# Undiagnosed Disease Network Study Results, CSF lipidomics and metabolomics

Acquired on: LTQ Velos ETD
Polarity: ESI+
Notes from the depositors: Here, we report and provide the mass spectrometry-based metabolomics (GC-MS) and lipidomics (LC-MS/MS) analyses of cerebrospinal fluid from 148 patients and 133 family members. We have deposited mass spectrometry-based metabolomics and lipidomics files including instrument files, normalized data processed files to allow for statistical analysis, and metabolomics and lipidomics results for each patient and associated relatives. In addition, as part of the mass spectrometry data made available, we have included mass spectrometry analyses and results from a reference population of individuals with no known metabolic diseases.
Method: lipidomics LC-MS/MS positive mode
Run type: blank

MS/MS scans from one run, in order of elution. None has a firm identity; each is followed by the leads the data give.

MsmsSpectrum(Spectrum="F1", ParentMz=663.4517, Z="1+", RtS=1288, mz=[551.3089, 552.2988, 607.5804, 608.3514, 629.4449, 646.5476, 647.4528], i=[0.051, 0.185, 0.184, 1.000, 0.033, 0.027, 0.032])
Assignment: Composition C42H64O4P+; not identified further. This scan alone may not settle the call. Some main peaks are unassigned, so the spectrum may be mixed.

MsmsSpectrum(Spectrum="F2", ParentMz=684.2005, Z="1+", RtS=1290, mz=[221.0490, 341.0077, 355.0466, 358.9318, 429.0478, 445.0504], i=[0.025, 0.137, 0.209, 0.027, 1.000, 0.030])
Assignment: Likely siloxane background ion. This scan alone may not settle the call.

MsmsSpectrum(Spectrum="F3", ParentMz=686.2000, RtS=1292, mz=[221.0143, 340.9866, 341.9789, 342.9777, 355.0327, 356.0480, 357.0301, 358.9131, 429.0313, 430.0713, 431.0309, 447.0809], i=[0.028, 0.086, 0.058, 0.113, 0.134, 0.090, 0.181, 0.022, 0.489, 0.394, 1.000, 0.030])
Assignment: Likely siloxane background ion. This scan alone may not settle the call.

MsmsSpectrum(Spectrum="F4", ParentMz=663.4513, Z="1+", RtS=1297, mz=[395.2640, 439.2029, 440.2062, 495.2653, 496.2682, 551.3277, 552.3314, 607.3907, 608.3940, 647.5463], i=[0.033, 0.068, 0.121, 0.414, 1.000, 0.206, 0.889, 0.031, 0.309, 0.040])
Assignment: Tentatively Tris(2,4-di-tert-butylphenyl)phosphate, CC(C)(C)c1ccc(OP(=O)(Oc2ccc(C(C)(C)C)cc2C(C)(C)C)Oc2ccc(C(C)(C)C)cc2C(C)(C)C)c(C(C)(C)C)c1 (C42H63O4P, [M+H]+).

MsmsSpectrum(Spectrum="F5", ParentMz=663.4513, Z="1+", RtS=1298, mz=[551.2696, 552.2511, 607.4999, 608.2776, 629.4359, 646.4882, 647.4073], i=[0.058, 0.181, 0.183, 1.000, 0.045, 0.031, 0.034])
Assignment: Composition C42H64O4P+; not identified further. This scan alone may not settle the call. Some main peaks are unassigned, so the spectrum may be mixed.

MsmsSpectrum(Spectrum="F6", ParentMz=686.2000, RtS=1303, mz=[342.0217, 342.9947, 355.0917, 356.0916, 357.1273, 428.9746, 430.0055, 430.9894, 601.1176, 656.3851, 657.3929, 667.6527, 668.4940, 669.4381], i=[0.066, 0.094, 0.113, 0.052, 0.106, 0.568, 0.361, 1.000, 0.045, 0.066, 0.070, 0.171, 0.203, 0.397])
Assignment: Likely siloxane background ion. This scan alone may not settle the call.

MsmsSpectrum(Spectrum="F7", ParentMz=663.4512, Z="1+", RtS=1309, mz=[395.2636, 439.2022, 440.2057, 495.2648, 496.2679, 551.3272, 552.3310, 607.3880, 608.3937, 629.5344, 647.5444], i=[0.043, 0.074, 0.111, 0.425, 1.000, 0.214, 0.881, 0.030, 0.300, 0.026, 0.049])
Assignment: Tentatively Tris(2,4-di-tert-butylphenyl)phosphate, CC(C)(C)c1ccc(OP(=O)(Oc2ccc(C(C)(C)C)cc2C(C)(C)C)Oc2ccc(C(C)(C)C)cc2C(C)(C)C)c(C(C)(C)C)c1 (C42H63O4P, [M+H]+).

MsmsSpectrum(Spectrum="F8", ParentMz=663.4514, Z="1+", RtS=1323, mz=[140.9668, 377.2529, 395.2636, 439.2031, 440.2065, 495.2652, 496.2683, 551.3278, 552.3314, 607.3883, 608.3942, 629.5343, 647.5458], i=[0.021, 0.023, 0.051, 0.074, 0.113, 0.404, 1.000, 0.202, 0.884, 0.035, 0.314, 0.029, 0.065], assignment=["", "", "", "C26H32O4P+", "", "C30H40O4P+", "", "C34H48O4P+", "", "", "", "", ""])
Assignment: Tentatively Tris(2,4-di-tert-butylphenyl)phosphate, CC(C)(C)c1ccc(OP(=O)(Oc2ccc(C(C)(C)C)cc2C(C)(C)C)Oc2ccc(C(C)(C)C)cc2C(C)(C)C)c(C(C)(C)C)c1 (C42H63O4P, [M+H]+). Class: Organic phosphoric acids and derivatives.
Ranked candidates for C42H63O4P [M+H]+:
Tris(2,4-di-tert-butylphenyl)phosphate, CC(C)(C)c1ccc(OP(=O)(Oc2ccc(C(C)(C)C)cc2C(C)(C)C)Oc2ccc(C(C)(C)C)cc2C(C)(C)C)c(C(C)(C)C)c1: 0.68
something else: 0.32

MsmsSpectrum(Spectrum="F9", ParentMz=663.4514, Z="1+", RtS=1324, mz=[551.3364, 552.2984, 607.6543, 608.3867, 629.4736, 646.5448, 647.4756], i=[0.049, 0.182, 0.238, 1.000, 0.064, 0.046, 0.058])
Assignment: Composition C42H64O4P+; not identified further. This scan alone may not settle the call. Some main peaks are unassigned, so the spectrum may be mixed.

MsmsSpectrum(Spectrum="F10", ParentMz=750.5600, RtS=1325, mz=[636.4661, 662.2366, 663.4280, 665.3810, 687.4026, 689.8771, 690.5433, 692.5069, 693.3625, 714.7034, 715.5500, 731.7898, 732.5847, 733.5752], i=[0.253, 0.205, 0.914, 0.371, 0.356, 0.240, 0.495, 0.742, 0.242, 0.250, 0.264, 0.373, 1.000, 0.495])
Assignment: Mass differences fit C2H4O2 to 690.5433.

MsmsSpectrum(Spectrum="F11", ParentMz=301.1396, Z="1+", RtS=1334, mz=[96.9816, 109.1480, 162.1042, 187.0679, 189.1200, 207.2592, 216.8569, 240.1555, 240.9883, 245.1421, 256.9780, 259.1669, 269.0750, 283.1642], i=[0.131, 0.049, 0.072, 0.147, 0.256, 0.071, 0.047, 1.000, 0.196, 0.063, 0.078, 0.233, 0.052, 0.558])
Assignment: Composition C16H22NaO4+; not identified further. Another ion of the same compound would help confirm this.

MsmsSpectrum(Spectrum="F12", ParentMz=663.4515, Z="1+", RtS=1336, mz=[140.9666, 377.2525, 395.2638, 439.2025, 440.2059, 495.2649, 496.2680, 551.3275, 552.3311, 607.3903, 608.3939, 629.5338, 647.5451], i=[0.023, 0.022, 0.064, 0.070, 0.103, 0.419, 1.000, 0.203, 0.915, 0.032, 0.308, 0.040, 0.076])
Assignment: Tentatively Tris(2,4-di-tert-butylphenyl)phosphate, CC(C)(C)c1ccc(OP(=O)(Oc2ccc(C(C)(C)C)cc2C(C)(C)C)Oc2ccc(C(C)(C)C)cc2C(C)(C)C)c(C(C)(C)C)c1 (C42H63O4P, [M+H]+).

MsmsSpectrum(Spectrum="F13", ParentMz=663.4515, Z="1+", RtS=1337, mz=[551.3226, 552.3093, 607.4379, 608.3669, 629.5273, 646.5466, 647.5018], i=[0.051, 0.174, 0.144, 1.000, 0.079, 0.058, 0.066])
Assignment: Composition C42H64O4P+; not identified further. This scan alone may not settle the call. Some main peaks are unassigned, so the spectrum may be mixed.

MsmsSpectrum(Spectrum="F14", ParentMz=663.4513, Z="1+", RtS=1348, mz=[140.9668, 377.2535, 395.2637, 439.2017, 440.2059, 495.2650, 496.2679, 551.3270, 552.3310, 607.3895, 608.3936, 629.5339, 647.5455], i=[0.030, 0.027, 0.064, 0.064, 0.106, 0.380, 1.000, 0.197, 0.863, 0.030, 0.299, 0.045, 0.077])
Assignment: Tentatively Tris(2,4-di-tert-butylphenyl)phosphate, CC(C)(C)c1ccc(OP(=O)(Oc2ccc(C(C)(C)C)cc2C(C)(C)C)Oc2ccc(C(C)(C)C)cc2C(C)(C)C)c(C(C)(C)C)c1 (C42H63O4P, [M+H]+).

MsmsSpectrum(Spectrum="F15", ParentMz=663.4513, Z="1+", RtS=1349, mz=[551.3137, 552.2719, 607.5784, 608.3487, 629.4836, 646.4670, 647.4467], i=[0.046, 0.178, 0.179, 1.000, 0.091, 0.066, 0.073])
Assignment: Composition C42H64O4P+; not identified further. This scan alone may not settle the call. Some main peaks are unassigned, so the spectrum may be mixed.

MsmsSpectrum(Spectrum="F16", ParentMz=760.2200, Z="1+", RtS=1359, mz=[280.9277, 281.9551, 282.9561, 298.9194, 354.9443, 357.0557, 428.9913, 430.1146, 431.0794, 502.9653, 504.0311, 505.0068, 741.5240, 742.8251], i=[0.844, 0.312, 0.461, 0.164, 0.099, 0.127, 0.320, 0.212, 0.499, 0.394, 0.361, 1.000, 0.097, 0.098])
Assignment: Likely siloxane background ion. This scan alone may not settle the call.

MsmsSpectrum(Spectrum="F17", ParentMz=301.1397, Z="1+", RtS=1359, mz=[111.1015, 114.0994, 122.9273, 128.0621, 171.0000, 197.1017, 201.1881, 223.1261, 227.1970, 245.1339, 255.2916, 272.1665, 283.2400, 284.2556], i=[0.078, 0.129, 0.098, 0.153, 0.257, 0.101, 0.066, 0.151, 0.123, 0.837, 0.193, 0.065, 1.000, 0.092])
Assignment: Composition C16H22NaO4+; not identified further. Another ion of the same compound would help confirm this.

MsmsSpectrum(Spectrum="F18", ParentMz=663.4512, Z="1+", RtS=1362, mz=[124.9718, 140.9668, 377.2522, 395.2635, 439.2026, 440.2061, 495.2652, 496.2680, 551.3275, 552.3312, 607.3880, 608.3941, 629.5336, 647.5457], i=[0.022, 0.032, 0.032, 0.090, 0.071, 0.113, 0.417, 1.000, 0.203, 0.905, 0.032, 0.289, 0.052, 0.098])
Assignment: Tentatively Tris(2,4-di-tert-butylphenyl)phosphate, CC(C)(C)c1ccc(OP(=O)(Oc2ccc(C(C)(C)C)cc2C(C)(C)C)Oc2ccc(C(C)(C)C)cc2C(C)(C)C)c(C(C)(C)C)c1 (C42H63O4P, [M+H]+).

MsmsSpectrum(Spectrum="F19", ParentMz=663.4514, Z="1+", RtS=1370, mz=[124.9720, 140.9670, 377.2536, 395.2643, 439.2026, 440.2061, 495.2655, 496.2685, 551.3277, 552.3318, 607.3894, 608.3946, 629.5341, 647.5457], i=[0.026, 0.040, 0.036, 0.101, 0.068, 0.112, 0.410, 1.000, 0.192, 0.857, 0.029, 0.281, 0.067, 0.118], assignment=["", "", "", "", "C26H32O4P+", "", "C30H40O4P+", "", "C34H48O4P+", "", "", "", "", ""])
Assignment: Tentatively Tris(2,4-di-tert-butylphenyl)phosphate, CC(C)(C)c1ccc(OP(=O)(Oc2ccc(C(C)(C)C)cc2C(C)(C)C)Oc2ccc(C(C)(C)C)cc2C(C)(C)C)c(C(C)(C)C)c1 (C42H63O4P, [M+H]+). Class: Organic phosphoric acids and derivatives.
Ranked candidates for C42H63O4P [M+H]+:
Tris(2,4-di-tert-butylphenyl)phosphate, CC(C)(C)c1ccc(OP(=O)(Oc2ccc(C(C)(C)C)cc2C(C)(C)C)Oc2ccc(C(C)(C)C)cc2C(C)(C)C)c(C(C)(C)C)c1: 0.68
something else: 0.32

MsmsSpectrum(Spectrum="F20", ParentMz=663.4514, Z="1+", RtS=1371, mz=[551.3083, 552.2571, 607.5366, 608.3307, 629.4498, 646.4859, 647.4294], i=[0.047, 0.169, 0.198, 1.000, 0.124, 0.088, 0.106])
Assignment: Composition C42H64O4P+; not identified further. This scan alone may not settle the call. Some main peaks are unassigned, so the spectrum may be mixed.

MsmsSpectrum(Spectrum="F21", ParentMz=663.4518, Z="1+", RtS=1381, mz=[124.9718, 140.9669, 377.2537, 395.2639, 439.2023, 440.2058, 495.2653, 496.2683, 551.3277, 552.3315, 607.3905, 608.3940, 629.5345, 647.5458], i=[0.030, 0.039, 0.044, 0.111, 0.072, 0.107, 0.429, 1.000, 0.208, 0.889, 0.031, 0.303, 0.070, 0.132], assignment=["", "", "", "", "C26H32O4P+", "", "C30H40O4P+", "", "C34H48O4P+", "", "", "", "", ""])
Assignment: Tentatively Tris(2,4-di-tert-butylphenyl)phosphate, CC(C)(C)c1ccc(OP(=O)(Oc2ccc(C(C)(C)C)cc2C(C)(C)C)Oc2ccc(C(C)(C)C)cc2C(C)(C)C)c(C(C)(C)C)c1 (C42H63O4P, [M+H]+). Class: Organic phosphoric acids and derivatives.
Ranked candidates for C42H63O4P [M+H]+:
Tris(2,4-di-tert-butylphenyl)phosphate, CC(C)(C)c1ccc(OP(=O)(Oc2ccc(C(C)(C)C)cc2C(C)(C)C)Oc2ccc(C(C)(C)C)cc2C(C)(C)C)c(C(C)(C)C)c1: 0.68
something else: 0.32

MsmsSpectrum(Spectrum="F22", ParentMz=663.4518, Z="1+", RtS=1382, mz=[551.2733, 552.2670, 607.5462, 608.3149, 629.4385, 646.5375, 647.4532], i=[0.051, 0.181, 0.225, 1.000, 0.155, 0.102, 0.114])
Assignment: Composition C42H64O4P+; not identified further. This scan alone may not settle the call. Some main peaks are unassigned, so the spectrum may be mixed.

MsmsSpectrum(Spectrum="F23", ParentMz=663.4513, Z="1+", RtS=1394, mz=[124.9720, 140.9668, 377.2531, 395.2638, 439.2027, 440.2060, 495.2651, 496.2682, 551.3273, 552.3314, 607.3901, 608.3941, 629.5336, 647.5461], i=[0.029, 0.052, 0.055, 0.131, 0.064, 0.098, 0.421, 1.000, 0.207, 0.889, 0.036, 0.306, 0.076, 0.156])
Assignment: Tentatively Tris(2,4-di-tert-butylphenyl)phosphate, CC(C)(C)c1ccc(OP(=O)(Oc2ccc(C(C)(C)C)cc2C(C)(C)C)Oc2ccc(C(C)(C)C)cc2C(C)(C)C)c(C(C)(C)C)c1 (C42H63O4P, [M+H]+).

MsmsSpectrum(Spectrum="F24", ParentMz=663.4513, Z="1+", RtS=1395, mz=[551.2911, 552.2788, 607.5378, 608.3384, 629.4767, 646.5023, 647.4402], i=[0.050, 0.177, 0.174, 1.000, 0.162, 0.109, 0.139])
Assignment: Composition C42H64O4P+; not identified further. This scan alone may not settle the call. Some main peaks are unassigned, so the spectrum may be mixed.

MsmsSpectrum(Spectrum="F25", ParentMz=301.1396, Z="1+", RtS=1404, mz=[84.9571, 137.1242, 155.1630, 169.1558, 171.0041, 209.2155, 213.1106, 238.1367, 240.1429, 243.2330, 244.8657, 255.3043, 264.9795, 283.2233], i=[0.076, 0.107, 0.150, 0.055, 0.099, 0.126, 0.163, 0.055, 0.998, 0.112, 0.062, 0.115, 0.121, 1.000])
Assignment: Composition C16H22NaO4+; not identified further. Another ion of the same compound would help confirm this.

MsmsSpectrum(Spectrum="F26", ParentMz=663.4510, Z="1+", RtS=1409, mz=[124.9718, 140.9669, 156.9617, 377.2531, 395.2640, 439.2024, 440.2062, 495.2651, 496.2682, 551.3278, 552.3314, 608.3942, 629.5338, 647.5461], i=[0.045, 0.067, 0.036, 0.052, 0.134, 0.087, 0.142, 0.418, 1.000, 0.168, 0.716, 0.183, 0.065, 0.128], assignment=["", "", "", "", "", "C26H32O4P+", "", "C30H40O4P+", "", "C34H48O4P+", "", "", "", ""])
Assignment: Tentatively Tris(2,4-di-tert-butylphenyl)phosphate, CC(C)(C)c1ccc(OP(=O)(Oc2ccc(C(C)(C)C)cc2C(C)(C)C)Oc2ccc(C(C)(C)C)cc2C(C)(C)C)c(C(C)(C)C)c1 (C42H63O4P, [M+H]+). Class: Organic phosphoric acids and derivatives.
Ranked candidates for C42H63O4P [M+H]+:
Tris(2,4-di-tert-butylphenyl)phosphate, CC(C)(C)c1ccc(OP(=O)(Oc2ccc(C(C)(C)C)cc2C(C)(C)C)Oc2ccc(C(C)(C)C)cc2C(C)(C)C)c(C(C)(C)C)c1: 0.67
something else: 0.33

MsmsSpectrum(Spectrum="F27", ParentMz=663.4514, Z="1+", RtS=1417, mz=[124.9720, 140.9670, 156.9617, 377.2534, 395.2640, 439.2028, 440.2066, 495.2654, 496.2684, 551.3279, 552.3316, 608.3945, 629.5339, 647.5460], i=[0.046, 0.066, 0.042, 0.072, 0.168, 0.065, 0.113, 0.411, 1.000, 0.204, 0.881, 0.302, 0.111, 0.205], assignment=["", "", "", "", "", "C26H32O4P+", "", "C30H40O4P+", "", "C34H48O4P+", "", "", "", ""])
Assignment: Tentatively Tris(2,4-di-tert-butylphenyl)phosphate, CC(C)(C)c1ccc(OP(=O)(Oc2ccc(C(C)(C)C)cc2C(C)(C)C)Oc2ccc(C(C)(C)C)cc2C(C)(C)C)c(C(C)(C)C)c1 (C42H63O4P, [M+H]+). Class: Organic phosphoric acids and derivatives.
Ranked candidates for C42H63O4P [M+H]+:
Tris(2,4-di-tert-butylphenyl)phosphate, CC(C)(C)c1ccc(OP(=O)(Oc2ccc(C(C)(C)C)cc2C(C)(C)C)Oc2ccc(C(C)(C)C)cc2C(C)(C)C)c(C(C)(C)C)c1: 0.67
something else: 0.33

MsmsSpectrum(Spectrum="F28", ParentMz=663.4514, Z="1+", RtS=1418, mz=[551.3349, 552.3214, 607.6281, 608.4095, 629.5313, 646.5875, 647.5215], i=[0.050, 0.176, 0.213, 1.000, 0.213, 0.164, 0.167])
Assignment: Likely Tris(2,4-di-tert-butylphenyl)phosphate, CC(C)(C)c1ccc(OP(=O)(Oc2ccc(C(C)(C)C)cc2C(C)(C)C)Oc2ccc(C(C)(C)C)cc2C(C)(C)C)c(C(C)(C)C)c1 (C42H63O4P, [M+H]+). Class: Organic phosphoric acids and derivatives. This scan alone may not settle the call.
Ranked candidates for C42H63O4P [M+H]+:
Tris(2,4-di-tert-butylphenyl)phosphate, CC(C)(C)c1ccc(OP(=O)(Oc2ccc(C(C)(C)C)cc2C(C)(C)C)Oc2ccc(C(C)(C)C)cc2C(C)(C)C)c(C(C)(C)C)c1: 0.77
something else: 0.23

MsmsSpectrum(Spectrum="F29", ParentMz=663.4515, Z="1+", RtS=1428, mz=[124.9719, 140.9670, 377.2546, 395.2643, 439.2028, 440.2062, 495.2655, 496.2686, 551.3277, 552.3317, 607.3883, 608.3947, 629.5341, 647.5461], i=[0.047, 0.059, 0.059, 0.166, 0.057, 0.106, 0.377, 1.000, 0.199, 0.860, 0.032, 0.296, 0.121, 0.197], assignment=["", "", "", "", "C26H32O4P+", "", "C30H40O4P+", "", "C34H48O4P+", "", "", "", "", ""])
Assignment: Tentatively Tris(2,4-di-tert-butylphenyl)phosphate, CC(C)(C)c1ccc(OP(=O)(Oc2ccc(C(C)(C)C)cc2C(C)(C)C)Oc2ccc(C(C)(C)C)cc2C(C)(C)C)c(C(C)(C)C)c1 (C42H63O4P, [M+H]+).
Ranked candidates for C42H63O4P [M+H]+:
Tris(2,4-di-tert-butylphenyl)phosphate, CC(C)(C)c1ccc(OP(=O)(Oc2ccc(C(C)(C)C)cc2C(C)(C)C)Oc2ccc(C(C)(C)C)cc2C(C)(C)C)c(C(C)(C)C)c1: 0.67
something else: 0.33
